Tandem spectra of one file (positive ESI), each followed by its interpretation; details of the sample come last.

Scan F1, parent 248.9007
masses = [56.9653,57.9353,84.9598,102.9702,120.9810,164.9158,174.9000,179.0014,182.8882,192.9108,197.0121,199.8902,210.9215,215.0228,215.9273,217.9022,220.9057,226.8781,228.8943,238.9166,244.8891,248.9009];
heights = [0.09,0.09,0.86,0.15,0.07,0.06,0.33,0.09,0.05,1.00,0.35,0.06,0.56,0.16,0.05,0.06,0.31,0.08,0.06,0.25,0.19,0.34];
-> Reads as inorganic or metal-containing ion. (p = 0.80). Retention 10.3 min.

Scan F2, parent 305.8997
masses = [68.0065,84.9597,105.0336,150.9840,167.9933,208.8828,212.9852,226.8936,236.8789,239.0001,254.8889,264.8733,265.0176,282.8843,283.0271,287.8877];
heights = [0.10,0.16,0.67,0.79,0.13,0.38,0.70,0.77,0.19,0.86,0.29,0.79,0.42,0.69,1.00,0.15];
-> Reads as inorganic or metal-containing ion. (p = 0.80). Retention 10.3 min.

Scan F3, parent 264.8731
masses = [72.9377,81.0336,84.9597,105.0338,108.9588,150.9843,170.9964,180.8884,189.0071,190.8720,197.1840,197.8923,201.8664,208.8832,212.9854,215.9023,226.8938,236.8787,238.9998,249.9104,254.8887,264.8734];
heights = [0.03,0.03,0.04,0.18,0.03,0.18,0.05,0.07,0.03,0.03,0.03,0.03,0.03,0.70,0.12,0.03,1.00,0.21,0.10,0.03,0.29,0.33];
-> Reads as inorganic or metal-containing ion. (p = 0.80). Retention 10.3 min.

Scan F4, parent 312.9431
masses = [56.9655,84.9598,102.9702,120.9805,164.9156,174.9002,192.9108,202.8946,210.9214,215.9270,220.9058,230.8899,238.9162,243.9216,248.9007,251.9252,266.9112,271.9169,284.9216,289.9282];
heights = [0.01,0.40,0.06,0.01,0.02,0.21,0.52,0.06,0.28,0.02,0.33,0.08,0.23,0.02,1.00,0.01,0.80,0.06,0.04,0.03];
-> Reads as inorganic or metal-containing ion. (p = 0.80). Retention 10.3 min.

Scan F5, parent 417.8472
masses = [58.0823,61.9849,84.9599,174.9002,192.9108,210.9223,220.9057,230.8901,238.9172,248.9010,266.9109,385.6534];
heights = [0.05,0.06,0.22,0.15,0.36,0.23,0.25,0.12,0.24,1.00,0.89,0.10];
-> Reads as inorganic or metal-containing ion. (p = 0.80). Retention 10.3 min.

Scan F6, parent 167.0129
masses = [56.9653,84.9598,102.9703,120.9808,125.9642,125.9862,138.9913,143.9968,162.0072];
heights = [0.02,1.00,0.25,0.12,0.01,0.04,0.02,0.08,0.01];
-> Reads as inorganic or metal-containing ion. (p = 0.80). Retention 10.3 min.

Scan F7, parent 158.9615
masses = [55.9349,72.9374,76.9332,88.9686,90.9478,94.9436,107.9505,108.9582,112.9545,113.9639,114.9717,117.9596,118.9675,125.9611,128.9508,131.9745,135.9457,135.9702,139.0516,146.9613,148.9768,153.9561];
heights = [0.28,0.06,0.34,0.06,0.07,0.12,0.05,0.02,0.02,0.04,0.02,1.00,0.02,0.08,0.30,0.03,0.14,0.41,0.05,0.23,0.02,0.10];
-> Reads as inorganic or metal-containing ion. (p = 0.80). Retention 10.3 min.

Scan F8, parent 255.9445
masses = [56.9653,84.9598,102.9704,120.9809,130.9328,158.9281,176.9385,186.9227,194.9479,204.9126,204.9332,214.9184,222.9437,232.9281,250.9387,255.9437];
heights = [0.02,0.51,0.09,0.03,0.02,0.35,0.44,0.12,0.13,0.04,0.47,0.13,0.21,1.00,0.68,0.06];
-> Reads as inorganic or metal-containing ion. (p = 0.80). Retention 10.3 min.

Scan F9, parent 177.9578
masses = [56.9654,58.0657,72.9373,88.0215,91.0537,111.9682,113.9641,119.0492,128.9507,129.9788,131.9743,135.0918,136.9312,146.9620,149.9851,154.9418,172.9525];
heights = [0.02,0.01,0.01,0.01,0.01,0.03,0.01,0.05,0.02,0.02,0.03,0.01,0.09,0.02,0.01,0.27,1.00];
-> Reads as inorganic or metal-containing ion. (p = 0.80). Retention 10.3 min.

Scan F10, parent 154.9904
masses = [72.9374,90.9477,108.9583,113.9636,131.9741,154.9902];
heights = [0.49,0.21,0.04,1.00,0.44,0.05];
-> Reads as inorganic or metal-containing ion. (p = 0.80). Retention 10.3 min.

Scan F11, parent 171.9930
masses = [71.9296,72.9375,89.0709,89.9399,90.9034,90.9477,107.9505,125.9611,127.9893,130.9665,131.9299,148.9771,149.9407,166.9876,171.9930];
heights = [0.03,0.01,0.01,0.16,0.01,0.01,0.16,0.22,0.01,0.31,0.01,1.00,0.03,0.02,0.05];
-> Reads as inorganic or metal-containing ion. (p = 0.80). Retention 10.4 min.

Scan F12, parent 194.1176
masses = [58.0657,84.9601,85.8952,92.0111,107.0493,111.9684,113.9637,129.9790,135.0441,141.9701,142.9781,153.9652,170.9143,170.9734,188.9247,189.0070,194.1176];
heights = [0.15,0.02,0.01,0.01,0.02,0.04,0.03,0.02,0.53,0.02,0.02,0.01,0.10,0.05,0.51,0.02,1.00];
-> [M]+ of C11H16NO2; best candidate, uncertain: (4-carboxyphenyl)methyl-trimethylazanium, C[N+](C)(C)Cc1ccc(C(=O)O)cc1. A better scan would help confirm this. (p = 0.53). Retention 10.5 min.
Peaks:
  194.1176 precursor
  135.0441 C8H7O2+ (C3H9N lost)
  58.0657 C3H8N+
Possible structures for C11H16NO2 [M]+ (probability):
  (4-carboxyphenyl)methyl-trimethylazanium, C[N+](C)(C)Cc1ccc(C(=O)O)cc1 (0.53)
  (3-carboxyphenyl)methyl-trimethylazanium, C[N+](C)(C)Cc1cccc(C(=O)O)c1 (0.06)
  not listed (0.41)

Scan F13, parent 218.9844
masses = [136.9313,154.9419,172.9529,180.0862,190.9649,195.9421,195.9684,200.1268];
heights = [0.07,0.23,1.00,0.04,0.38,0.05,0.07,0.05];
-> Reads as inorganic or metal-containing ion. (p = 0.80). Retention 10.5 min.

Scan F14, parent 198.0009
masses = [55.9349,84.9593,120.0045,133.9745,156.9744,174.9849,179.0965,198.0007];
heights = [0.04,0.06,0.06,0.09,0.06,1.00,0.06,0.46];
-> Reads as inorganic or metal-containing ion. A better scan would help confirm this. (p = 0.78). Retention 10.5 min.

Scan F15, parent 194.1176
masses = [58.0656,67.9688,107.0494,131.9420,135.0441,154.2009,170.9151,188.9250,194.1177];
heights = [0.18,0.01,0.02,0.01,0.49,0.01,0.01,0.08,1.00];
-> [M]+ of C11H16NO2; a weak lead is (4-carboxyphenyl)methyl-trimethylazanium, C[N+](C)(C)Cc1ccc(C(=O)O)cc1 or something close to it. (p = 0.52). Retention 11.0 min.
Peaks:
  194.1177 precursor
  135.0441 C8H7O2+ (C3H9N lost)
  107.0494 C7H7O+ (C4H9NO lost)
  58.0656 C3H8N+
Possible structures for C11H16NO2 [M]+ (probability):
  (4-carboxyphenyl)methyl-trimethylazanium, C[N+](C)(C)Cc1ccc(C(=O)O)cc1 (0.35)
  (3-carboxyphenyl)methyl-trimethylazanium, C[N+](C)(C)Cc1cccc(C(=O)O)c1 (0.06)
  not listed (0.59)

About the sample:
Source: Homo sapiens
Mass spectrometer: Q Exactive
Preparation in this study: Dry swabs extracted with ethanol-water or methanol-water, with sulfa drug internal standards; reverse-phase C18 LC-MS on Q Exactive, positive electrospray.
Sample metadata: time: day 33; material: saliva swab; treatment: bacteriophage therapy with antibiotics; method: C18 reverse phase, positive ESI, Q Exactive; extract: methanol-water (4:1); clinical group: Staphylococcus aureus device infection
Study: Bacteriophage
